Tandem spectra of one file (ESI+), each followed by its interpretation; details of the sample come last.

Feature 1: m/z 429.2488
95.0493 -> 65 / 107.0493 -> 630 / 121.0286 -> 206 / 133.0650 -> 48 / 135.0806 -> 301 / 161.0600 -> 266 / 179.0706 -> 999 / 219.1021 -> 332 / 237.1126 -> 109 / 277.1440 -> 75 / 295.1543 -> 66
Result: Ion formula probably C22H37O8+. This scan alone may not settle the call. (p = 0.84). Elutes at 267 s.
Fragment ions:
- 95.0493 = C6H7O+
- 107.0493 = C7H7O+
- 121.0286 = C7H5O2+
- 133.0650 = C9H9O+
- 161.0600 = C10H9O2+
- 179.0706 = C10H11O3+
- 219.1021 = C13H15O3+
- 237.1126 = C13H17O4+
- 295.1543 = C16H23O5+

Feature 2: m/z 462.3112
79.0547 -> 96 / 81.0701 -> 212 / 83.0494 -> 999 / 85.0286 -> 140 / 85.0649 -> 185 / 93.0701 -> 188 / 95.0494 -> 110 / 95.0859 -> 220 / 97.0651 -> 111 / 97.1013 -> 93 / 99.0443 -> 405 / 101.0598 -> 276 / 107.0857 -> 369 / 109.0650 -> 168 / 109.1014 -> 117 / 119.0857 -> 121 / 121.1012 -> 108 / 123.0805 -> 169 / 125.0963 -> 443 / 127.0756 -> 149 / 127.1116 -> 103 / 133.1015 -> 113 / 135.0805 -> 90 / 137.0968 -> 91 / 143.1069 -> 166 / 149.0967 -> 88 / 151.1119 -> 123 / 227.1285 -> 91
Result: Fragments with one fitting formula: 149.0967 C10H13O+, 143.1069 C8H15O2+, 137.0968 C9H13O+, 133.1015 C10H13+, 127.0756 C7H11O2+, 119.0857 C9H11+, 109.1014 C8H13+, 109.0650 C7H9O+, 107.0857 C8H11+, 101.0598 C5H9O2+, 99.0443 C5H7O2+, 97.1013 C7H13+, 97.0651 C6H9O+, 95.0859 C7H11+, 95.0494 C6H7O+, 93.0701 C7H9+, 85.0649 C5H9O+, 85.0286 C4H5O2+, 83.0494 C5H7O+, 81.0701 C6H9+, 79.0547 C6H7+. Elutes at 268 s.

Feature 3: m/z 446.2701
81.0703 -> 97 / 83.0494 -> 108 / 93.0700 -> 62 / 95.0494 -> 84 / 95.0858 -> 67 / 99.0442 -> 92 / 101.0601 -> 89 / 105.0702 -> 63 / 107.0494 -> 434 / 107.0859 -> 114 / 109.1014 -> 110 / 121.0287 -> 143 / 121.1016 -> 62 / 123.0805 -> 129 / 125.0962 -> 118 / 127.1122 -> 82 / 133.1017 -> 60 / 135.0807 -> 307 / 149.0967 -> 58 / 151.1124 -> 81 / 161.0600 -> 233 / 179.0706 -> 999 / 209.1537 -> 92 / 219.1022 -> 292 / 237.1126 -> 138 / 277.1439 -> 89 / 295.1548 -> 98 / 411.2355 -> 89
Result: Fragments with one fitting formula: 151.1124 C10H15O+, 149.0967 C10H13O+, 133.1017 C10H13+, 127.1122 C8H15O+, 109.1014 C8H13+, 107.0859 C8H11+, 107.0494 C7H7O+, 105.0702 C8H9+, 101.0601 C5H9O2+, 99.0442 C5H7O2+, 95.0858 C7H11+, 95.0494 C6H7O+, 93.0700 C7H9+, 83.0494 C5H7O+, 81.0703 C6H9+. Elutes at 269 s.

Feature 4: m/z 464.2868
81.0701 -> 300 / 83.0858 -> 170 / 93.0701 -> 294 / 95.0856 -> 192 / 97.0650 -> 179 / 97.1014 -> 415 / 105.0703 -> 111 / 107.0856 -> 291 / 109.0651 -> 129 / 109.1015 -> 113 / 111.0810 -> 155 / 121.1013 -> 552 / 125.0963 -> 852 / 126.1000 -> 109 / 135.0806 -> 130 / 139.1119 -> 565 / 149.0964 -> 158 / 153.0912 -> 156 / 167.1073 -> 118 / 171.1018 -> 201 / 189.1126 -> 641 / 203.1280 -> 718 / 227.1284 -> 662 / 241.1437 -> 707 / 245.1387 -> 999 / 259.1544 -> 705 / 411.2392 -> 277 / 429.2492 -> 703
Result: Ion formula probably C22H42NO9+. Elutes at 271 s.
Fragment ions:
- 81.0701 = C6H9+
- 83.0858 = C6H11+
- 93.0701 = C7H9+
- 95.0856 = C7H11+
- 97.0650 = C6H9O+
- 97.1014 = C7H13+
- 105.0703 = C8H9+
- 107.0856 = C8H11+
- 109.0651 = C7H9O+
- 109.1015 = C8H13+
- 111.0810 = C7H11O+
- 139.1119 = C9H15O+
- 149.0964 = C10H13O+
- 153.0912 = C9H13O2+
- 167.1073 = C10H15O2+
- 171.1018 = C9H15O3+
- 189.1126 = C9H17O4+
- 203.1280 = C10H19O4+
- 227.1284 = C12H19O4+
- 241.1437 = C13H21O4+
- 245.1387 = C12H21O5+
- 259.1544 = C13H23O5+
- 411.2392 = C22H35O7+ (2 H2O + NH3 lost)
- 429.2492 = C22H37O8+ (H2O + NH3 lost)

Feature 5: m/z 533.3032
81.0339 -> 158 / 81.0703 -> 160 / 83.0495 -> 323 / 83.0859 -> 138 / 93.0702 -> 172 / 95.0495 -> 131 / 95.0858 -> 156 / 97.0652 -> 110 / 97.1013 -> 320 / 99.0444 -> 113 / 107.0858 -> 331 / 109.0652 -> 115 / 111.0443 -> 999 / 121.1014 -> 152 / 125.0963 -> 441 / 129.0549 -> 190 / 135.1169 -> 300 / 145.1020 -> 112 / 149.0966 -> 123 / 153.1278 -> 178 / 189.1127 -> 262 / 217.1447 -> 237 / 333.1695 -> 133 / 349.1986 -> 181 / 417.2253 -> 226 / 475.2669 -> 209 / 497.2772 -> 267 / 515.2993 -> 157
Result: Fragments with one fitting formula: 153.1278 C10H17O+, 149.0966 C10H13O+, 145.1020 C11H13+, 135.1169 C10H15+, 129.0549 C6H9O3+, 111.0443 C6H7O2+, 109.0652 C7H9O+, 107.0858 C8H11+, 99.0444 C5H7O2+, 97.1013 C7H13+, 97.0652 C6H9O+, 95.0858 C7H11+, 95.0495 C6H7O+, 93.0702 C7H9+, 83.0859 C6H11+, 83.0495 C5H7O+, 81.0703 C6H9+, 81.0339 C5H5O+. Elutes at 272 s.

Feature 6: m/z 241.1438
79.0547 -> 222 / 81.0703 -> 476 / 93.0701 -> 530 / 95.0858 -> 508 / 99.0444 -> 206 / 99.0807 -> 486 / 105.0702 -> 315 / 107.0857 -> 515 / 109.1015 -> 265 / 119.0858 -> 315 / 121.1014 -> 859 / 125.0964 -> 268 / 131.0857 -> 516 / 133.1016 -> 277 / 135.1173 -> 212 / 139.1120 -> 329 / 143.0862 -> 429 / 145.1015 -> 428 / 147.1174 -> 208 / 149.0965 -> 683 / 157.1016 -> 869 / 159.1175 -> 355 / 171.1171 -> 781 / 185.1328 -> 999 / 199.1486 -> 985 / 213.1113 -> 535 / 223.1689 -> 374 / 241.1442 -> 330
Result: Ion formula probably C13H21O4+. This scan alone may not settle the call. (p = 0.79). Elutes at 274 s.
Fragment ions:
- 79.0547 = C6H7+
- 81.0703 = C6H9+
- 93.0701 = C7H9+
- 95.0858 = C7H11+
- 99.0444 = C5H7O2+
- 99.0807 = C6H11O+
- 105.0702 = C8H9+
- 107.0857 = C8H11+
- 109.1015 = C8H13+
- 119.0858 = C9H11+
- 131.0857 = C10H11+
- 133.1016 = C10H13+
- 135.1173 = C10H15+
- 139.1120 = C9H15O+
- 143.0862 = C11H11+ (C2H10O4 lost)
- 145.1015 = C11H13+ (C2H8O4 lost)
- 147.1174 = C11H15+ (C2H6O4 lost)
- 149.0965 = C10H13O+ (C3H8O3 lost)
- 157.1016 = C12H13+ (CH8O4 lost)
- 159.1175 = C12H15+ (CH6O4 lost)
- 241.1442 = C13H21O4+ (precursor)

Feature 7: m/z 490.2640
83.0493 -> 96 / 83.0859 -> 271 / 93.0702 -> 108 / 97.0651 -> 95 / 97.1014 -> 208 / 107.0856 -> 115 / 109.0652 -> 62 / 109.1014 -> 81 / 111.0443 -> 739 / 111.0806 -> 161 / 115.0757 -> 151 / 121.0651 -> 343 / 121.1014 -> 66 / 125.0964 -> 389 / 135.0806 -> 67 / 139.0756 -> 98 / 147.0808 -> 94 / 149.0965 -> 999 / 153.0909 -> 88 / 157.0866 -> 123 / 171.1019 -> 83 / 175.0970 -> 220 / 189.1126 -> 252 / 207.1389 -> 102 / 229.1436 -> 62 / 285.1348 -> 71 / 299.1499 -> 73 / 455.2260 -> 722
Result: Losses from the precursor: H2O + NH3 to 455.2260. Tentative formulas, best first: C27H40NO5S+ (score 0.73, explains 100%). Under C27H40NO5S+: peaks explained: 455.2260 C27H35O4S+, 229.1436 C12H21O4+, 207.1389 C13H19O2+, 189.1126 C9H17O4+, 175.0970 C8H15O4+, 171.1019 C9H15O3+, 157.0866 C8H13O3+, 153.0909 C9H13O2+, 149.0965 C10H13O+, 147.0808 C10H11O+, 139.0756 C8H11O2+, 121.0651 C8H9O+, 115.0757 C6H11O2+, 111.0806 C7H11O+, 111.0443 C6H7O2+, 109.1014 C8H13+, 109.0652 C7H9O+, 107.0856 C8H11+, 97.1014 C7H13+, 97.0651 C6H9O+, 93.0702 C7H9+, 83.0859 C6H11+, 83.0493 C5H7O+. Elutes at 275 s.

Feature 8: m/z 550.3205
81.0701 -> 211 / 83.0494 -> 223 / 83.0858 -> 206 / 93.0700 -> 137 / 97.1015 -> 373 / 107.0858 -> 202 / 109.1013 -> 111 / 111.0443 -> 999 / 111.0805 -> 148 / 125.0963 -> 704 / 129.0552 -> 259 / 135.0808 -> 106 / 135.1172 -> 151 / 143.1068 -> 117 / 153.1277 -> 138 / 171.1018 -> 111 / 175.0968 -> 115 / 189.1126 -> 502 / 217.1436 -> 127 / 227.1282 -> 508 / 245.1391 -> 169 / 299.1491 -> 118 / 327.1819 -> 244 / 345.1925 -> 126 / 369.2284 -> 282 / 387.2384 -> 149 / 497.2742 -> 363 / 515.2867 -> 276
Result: C26H48NO11+; most likely C26H44O11 as [M+NH4]+. No structure assigned. This scan alone may not settle the call. (p = 0.77). Elutes at 277 s.
Fragment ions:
- 81.0701 = C6H9+
- 83.0494 = C5H7O+
- 83.0858 = C6H11+
- 93.0700 = C7H9+
- 97.1015 = C7H13+
- 107.0858 = C8H11+
- 109.1013 = C8H13+
- 111.0443 = C6H7O2+
- 111.0805 = C7H11O+
- 129.0552 = C6H9O3+
- 135.1172 = C10H15+
- 143.1068 = C8H15O2+
- 153.1277 = C10H17O+
- 171.1018 = C9H15O3+
- 175.0968 = C8H15O4+
- 189.1126 = C9H17O4+
- 217.1436 = C11H21O4+
- 227.1282 = C12H19O4+
- 245.1391 = C12H21O5+
- 299.1491 = C15H23O6+
- 327.1819 = C17H27O6+
- 345.1925 = C17H29O7+
- 369.2284 = C20H33O6+
- 387.2384 = C20H35O7+
- 497.2742 = C26H41O9+ (2 H2O + NH3 lost)
- 515.2867 = C26H43O10+ (H2O + NH3 lost)

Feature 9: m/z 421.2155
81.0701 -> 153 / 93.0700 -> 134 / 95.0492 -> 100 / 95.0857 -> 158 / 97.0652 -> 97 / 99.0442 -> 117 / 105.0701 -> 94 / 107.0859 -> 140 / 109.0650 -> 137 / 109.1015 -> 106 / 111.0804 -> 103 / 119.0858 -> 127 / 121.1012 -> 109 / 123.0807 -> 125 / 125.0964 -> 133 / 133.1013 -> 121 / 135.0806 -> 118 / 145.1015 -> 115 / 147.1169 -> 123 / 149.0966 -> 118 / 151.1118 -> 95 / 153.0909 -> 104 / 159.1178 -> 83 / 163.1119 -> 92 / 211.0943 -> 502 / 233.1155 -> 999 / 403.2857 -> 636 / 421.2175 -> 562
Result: Fragments with one fitting formula: 159.1178 C12H15+, 149.0966 C10H13O+, 147.1169 C11H15+, 145.1015 C11H13+, 133.1013 C10H13+, 123.0807 C8H11O+, 119.0858 C9H11+, 109.1015 C8H13+, 109.0650 C7H9O+, 107.0859 C8H11+, 105.0701 C8H9+, 99.0442 C5H7O2+, 97.0652 C6H9O+, 95.0857 C7H11+, 95.0492 C6H7O+, 93.0700 C7H9+, 81.0701 C6H9+. Elutes at 277 s.

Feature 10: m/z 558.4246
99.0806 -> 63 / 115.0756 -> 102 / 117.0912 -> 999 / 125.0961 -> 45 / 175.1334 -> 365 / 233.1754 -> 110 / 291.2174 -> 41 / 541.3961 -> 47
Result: Tentatively PPG (9), CC(O)COC(C)COC(C)COC(C)COC(C)COC(C)COC(C)COC(C)COC(C)CO (C27H56O10, [M+NH4]+). (p = 0.65). Elutes at 278 s.
Fragment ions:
- 99.0806 = C6H11O+
- 115.0756 = C6H11O2+
- 117.0912 = C6H13O2+
- 175.1334 = C9H19O3+
- 233.1754 = C12H25O4+
- 291.2174 = C15H31O5+
- 541.3961 = C27H57O10+ (NH3 lost)
Chance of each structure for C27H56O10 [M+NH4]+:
- PPG (9), CC(O)COC(C)COC(C)COC(C)COC(C)COC(C)COC(C)COC(C)COC(C)CO, p=0.65
- other, p=0.35

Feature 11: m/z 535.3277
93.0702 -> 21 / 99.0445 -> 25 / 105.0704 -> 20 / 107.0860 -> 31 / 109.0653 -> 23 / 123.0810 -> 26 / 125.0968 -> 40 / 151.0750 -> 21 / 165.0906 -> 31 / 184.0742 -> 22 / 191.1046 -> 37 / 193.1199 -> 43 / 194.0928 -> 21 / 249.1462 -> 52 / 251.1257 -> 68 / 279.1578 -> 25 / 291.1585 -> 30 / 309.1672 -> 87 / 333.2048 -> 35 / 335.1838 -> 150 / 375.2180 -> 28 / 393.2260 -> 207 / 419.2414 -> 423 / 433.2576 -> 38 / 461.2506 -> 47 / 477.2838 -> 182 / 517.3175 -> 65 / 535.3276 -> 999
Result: Losses from the precursor: H2O to 517.3175. Fragments with one fitting formula: 123.0810 C8H11O+, 109.0653 C7H9O+, 107.0860 C8H11+, 99.0445 C5H7O2+. Tentative formulas, best first: C28H48NaO8+ (score 0.09, explains 92%). Elutes at 278 s.

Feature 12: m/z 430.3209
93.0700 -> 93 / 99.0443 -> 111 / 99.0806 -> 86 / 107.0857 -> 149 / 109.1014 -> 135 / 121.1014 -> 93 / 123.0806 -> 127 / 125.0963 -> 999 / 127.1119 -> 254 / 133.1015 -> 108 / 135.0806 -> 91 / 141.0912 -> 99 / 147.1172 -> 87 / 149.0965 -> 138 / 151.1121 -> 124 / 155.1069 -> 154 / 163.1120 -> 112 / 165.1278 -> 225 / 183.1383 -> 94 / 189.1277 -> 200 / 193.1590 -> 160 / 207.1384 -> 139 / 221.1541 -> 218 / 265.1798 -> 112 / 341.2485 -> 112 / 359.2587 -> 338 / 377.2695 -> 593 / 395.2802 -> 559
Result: Fragments with one fitting formula: 165.1278 C11H17O+, 163.1120 C11H15O+, 155.1069 C9H15O2+, 151.1121 C10H15O+, 149.0965 C10H13O+, 147.1172 C11H15+, 141.0912 C8H13O2+, 133.1015 C10H13+, 127.1119 C8H15O+, 123.0806 C8H11O+, 109.1014 C8H13+, 107.0857 C8H11+, 99.0806 C6H11O+, 99.0443 C5H7O2+, 93.0700 C7H9+. Elutes at 279 s.

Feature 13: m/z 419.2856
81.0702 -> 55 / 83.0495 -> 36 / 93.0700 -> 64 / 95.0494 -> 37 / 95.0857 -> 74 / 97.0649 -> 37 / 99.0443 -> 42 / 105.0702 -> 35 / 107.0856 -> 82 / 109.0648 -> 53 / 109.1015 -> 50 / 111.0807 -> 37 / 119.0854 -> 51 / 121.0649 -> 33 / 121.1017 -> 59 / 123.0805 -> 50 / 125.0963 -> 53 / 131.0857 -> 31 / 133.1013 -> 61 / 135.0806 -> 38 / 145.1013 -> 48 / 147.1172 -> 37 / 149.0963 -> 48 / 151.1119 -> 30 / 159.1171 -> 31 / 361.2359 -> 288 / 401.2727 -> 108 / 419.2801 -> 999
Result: Fragments with one fitting formula: 159.1171 C12H15+, 151.1119 C10H15O+, 147.1172 C11H15+, 145.1013 C11H13+, 133.1013 C10H13+, 131.0857 C10H11+, 121.0649 C8H9O+, 119.0854 C9H11+, 111.0807 C7H11O+, 109.1015 C8H13+, 107.0856 C8H11+, 105.0702 C8H9+, 99.0443 C5H7O2+, 97.0649 C6H9O+, 95.0857 C7H11+, 95.0494 C6H7O+, 93.0700 C7H9+, 83.0495 C5H7O+, 81.0702 C6H9+. Elutes at 279 s.

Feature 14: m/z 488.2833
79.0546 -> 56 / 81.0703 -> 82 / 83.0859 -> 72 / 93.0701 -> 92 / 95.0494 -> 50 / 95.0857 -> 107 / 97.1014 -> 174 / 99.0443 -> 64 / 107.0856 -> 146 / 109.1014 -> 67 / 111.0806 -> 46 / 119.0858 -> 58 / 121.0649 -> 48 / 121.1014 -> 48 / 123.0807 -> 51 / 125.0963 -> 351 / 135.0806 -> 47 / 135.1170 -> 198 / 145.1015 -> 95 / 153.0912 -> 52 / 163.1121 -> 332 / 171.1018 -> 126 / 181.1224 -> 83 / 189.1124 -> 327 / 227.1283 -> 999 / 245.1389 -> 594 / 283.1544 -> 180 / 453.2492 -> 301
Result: Fragments with one fitting formula: 163.1121 C11H15O+, 145.1015 C11H13+, 135.1170 C10H15+, 123.0807 C8H11O+, 119.0858 C9H11+, 109.1014 C8H13+, 107.0856 C8H11+, 99.0443 C5H7O2+, 97.1014 C7H13+, 95.0857 C7H11+, 95.0494 C6H7O+, 93.0701 C7H9+, 83.0859 C6H11+, 81.0703 C6H9+, 79.0546 C6H7+. Elutes at 282 s.

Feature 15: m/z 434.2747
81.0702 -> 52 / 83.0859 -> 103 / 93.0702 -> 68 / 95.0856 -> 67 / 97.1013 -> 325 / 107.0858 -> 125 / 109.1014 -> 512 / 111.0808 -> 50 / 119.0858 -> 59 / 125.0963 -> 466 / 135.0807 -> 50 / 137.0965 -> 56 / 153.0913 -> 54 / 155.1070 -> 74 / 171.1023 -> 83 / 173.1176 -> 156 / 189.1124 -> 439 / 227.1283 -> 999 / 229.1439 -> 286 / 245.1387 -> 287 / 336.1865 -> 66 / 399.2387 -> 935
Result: C21H40NO8+; most likely C21H36O8 as [M+NH4]+. No structure assigned. (p = 0.97). Elutes at 282 s.
Fragment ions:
- 81.0702 = C6H9+
- 83.0859 = C6H11+
- 93.0702 = C7H9+
- 95.0856 = C7H11+
- 97.1013 = C7H13+
- 107.0858 = C8H11+
- 109.1014 = C8H13+
- 111.0808 = C7H11O+
- 119.0858 = C9H11+
- 137.0965 = C9H13O+
- 153.0913 = C9H13O2+
- 155.1070 = C9H15O2+
- 171.1023 = C9H15O3+
- 173.1176 = C9H17O3+
- 189.1124 = C9H17O4+
- 227.1283 = C12H19O4+
- 229.1439 = C12H21O4+
- 245.1387 = C12H21O5+
- 399.2387 = C21H35O7+ (H2O + NH3 lost)

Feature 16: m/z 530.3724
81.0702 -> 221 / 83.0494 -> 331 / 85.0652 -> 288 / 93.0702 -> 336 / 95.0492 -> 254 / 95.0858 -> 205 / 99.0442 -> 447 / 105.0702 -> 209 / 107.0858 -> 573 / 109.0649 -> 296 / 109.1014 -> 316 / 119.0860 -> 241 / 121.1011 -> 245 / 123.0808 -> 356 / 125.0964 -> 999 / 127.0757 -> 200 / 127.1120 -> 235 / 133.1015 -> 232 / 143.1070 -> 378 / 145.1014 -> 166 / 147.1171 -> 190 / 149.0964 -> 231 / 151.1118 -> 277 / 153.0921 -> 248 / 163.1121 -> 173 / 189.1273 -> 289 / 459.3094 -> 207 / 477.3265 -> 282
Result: Fragments with one fitting formula: 163.1121 C11H15O+, 153.0921 C9H13O2+, 149.0964 C10H13O+, 147.1171 C11H15+, 145.1014 C11H13+, 143.1070 C8H15O2+, 133.1015 C10H13+, 127.1120 C8H15O+, 127.0757 C7H11O2+, 123.0808 C8H11O+, 119.0860 C9H11+, 109.1014 C8H13+, 109.0649 C7H9O+, 107.0858 C8H11+, 105.0702 C8H9+, 99.0442 C5H7O2+, 95.0858 C7H11+, 95.0492 C6H7O+, 93.0702 C7H9+, 85.0652 C5H9O+, 83.0494 C5H7O+, 81.0702 C6H9+. Tentative formulas, best first: C28H52NO8+ (score 0.09, explains 95%). Elutes at 282 s.

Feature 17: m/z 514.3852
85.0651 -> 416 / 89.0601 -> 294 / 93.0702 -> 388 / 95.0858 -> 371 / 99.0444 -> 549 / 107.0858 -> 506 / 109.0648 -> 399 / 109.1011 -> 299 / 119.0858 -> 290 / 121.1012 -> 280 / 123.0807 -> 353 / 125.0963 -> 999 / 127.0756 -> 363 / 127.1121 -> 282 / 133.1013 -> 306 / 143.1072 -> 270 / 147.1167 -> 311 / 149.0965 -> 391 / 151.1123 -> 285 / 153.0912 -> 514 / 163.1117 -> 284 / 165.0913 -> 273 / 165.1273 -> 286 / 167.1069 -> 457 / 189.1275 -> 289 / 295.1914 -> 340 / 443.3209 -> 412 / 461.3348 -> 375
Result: Fragments with one fitting formula: 151.1123 C10H15O+, 149.0965 C10H13O+, 147.1167 C11H15+, 143.1072 C8H15O2+, 133.1013 C10H13+, 127.1121 C8H15O+, 127.0756 C7H11O2+, 123.0807 C8H11O+, 119.0858 C9H11+, 109.1011 C8H13+, 107.0858 C8H11+, 99.0444 C5H7O2+, 95.0858 C7H11+, 93.0702 C7H9+, 89.0601 C4H9O2+, 85.0651 C5H9O+. Commonly read as 89.0601 (polyethylene glycol unit), though other structures fit. Tentative formulas, best first: C27H52N3O6+ (score 0.10, explains 90%). Elutes at 282 s.

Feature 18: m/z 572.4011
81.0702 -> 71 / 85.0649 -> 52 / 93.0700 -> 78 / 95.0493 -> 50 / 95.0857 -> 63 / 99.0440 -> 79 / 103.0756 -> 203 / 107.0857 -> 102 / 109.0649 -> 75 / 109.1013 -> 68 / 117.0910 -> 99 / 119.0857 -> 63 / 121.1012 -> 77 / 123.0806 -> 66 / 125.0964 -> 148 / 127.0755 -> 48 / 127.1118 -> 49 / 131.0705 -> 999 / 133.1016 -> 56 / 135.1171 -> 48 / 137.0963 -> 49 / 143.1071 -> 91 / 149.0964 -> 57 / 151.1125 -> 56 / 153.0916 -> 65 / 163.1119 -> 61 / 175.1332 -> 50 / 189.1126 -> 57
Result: C27H58NO11+; most likely C27H54O11 as [M+NH4]+. No structure assigned. (p = 0.78). Elutes at 283 s.
Fragment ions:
- 81.0702 = C6H9+
- 85.0649 = C5H9O+
- 93.0700 = C7H9+
- 95.0493 = C6H7O+
- 95.0857 = C7H11+
- 99.0440 = C5H7O2+
- 103.0756 = C5H11O2+
- 107.0857 = C8H11+
- 109.0649 = C7H9O+
- 109.1013 = C8H13+
- 117.0910 = C6H13O2+
- 119.0857 = C9H11+
- 123.0806 = C8H11O+
- 127.0755 = C7H11O2+
- 127.1118 = C8H15O+
- 131.0705 = C6H11O3+
- 133.1016 = C10H13+
- 135.1171 = C10H15+
- 137.0963 = C9H13O+
- 143.1071 = C8H15O2+
- 149.0964 = C10H13O+
- 151.1125 = C10H15O+
- 153.0916 = C9H13O2+
- 163.1119 = C11H15O+
- 175.1332 = C9H19O3+
- 189.1126 = C9H17O4+

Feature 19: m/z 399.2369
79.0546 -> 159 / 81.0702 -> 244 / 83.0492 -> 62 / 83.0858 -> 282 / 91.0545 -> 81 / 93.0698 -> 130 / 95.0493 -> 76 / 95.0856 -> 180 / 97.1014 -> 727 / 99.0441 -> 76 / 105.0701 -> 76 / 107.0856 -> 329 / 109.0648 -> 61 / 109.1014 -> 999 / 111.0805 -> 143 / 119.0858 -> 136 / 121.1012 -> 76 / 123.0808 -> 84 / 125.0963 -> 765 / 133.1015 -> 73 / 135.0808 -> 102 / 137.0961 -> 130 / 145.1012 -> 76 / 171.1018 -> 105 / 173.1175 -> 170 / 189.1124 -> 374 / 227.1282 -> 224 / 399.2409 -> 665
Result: C21H35O7+; most likely C21H34O7 as [M+H]+. No structure assigned. (p = 0.72). Elutes at 283 s.
Fragment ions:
- 79.0546 = C6H7+
- 81.0702 = C6H9+
- 83.0492 = C5H7O+
- 83.0858 = C6H11+
- 91.0545 = C7H7+
- 93.0698 = C7H9+
- 95.0493 = C6H7O+
- 95.0856 = C7H11+
- 97.1014 = C7H13+
- 99.0441 = C5H7O2+
- 105.0701 = C8H9+
- 107.0856 = C8H11+
- 109.0648 = C7H9O+
- 109.1014 = C8H13+
- 111.0805 = C7H11O+
- 119.0858 = C9H11+
- 123.0808 = C8H11O+
- 133.1015 = C10H13+
- 137.0961 = C9H13O+
- 145.1012 = C11H13+
- 171.1018 = C9H15O3+
- 173.1175 = C9H17O3+
- 189.1124 = C9H17O4+
- 227.1282 = C12H19O4+
- 399.2409 = C21H35O7+ (precursor)

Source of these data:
Species named by the depositors: Homo sapiens
Instrument: Q Exactive
This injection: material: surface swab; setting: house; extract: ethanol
Dataset: Homechem LCMS data
